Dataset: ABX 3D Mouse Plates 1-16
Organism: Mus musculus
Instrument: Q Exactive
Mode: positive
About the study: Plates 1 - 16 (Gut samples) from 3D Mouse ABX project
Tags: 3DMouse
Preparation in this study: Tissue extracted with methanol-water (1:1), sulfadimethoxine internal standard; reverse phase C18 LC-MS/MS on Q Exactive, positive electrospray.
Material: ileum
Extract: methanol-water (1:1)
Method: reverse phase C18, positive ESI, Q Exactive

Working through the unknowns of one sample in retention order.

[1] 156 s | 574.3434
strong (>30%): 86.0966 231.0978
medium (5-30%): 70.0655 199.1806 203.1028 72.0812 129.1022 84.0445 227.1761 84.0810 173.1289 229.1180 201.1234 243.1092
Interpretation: C26H48N5O9+; most likely C26H47N5O9 as [M+H]+. No structure assigned. Class: Carboxylic acids and derivatives.

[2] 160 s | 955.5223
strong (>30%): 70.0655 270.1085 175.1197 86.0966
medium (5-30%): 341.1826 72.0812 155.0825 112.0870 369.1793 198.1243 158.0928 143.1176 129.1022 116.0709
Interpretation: Low-mass fragments fit 158.0928 C6H12N3O2+, 112.0870 C5H10N3+, 86.0966 C5H12N+, 72.0812 C4H10N+, 70.0655 C4H8N+. Possible markers: 86.0966 (leucine or isoleucine immonium), 70.0655 (proline immonium).

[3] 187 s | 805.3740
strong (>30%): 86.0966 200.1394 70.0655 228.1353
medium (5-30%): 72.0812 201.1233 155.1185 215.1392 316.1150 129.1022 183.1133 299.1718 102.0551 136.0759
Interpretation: Low-mass fragments fit 155.1185 C8H15N2O+, 102.0551 C4H8NO2+, 86.0966 C5H12N+, 72.0812 C4H10N+, 70.0655 C4H8N+. Possible markers: 86.0966 (leucine or isoleucine immonium), 70.0655 (proline immonium).
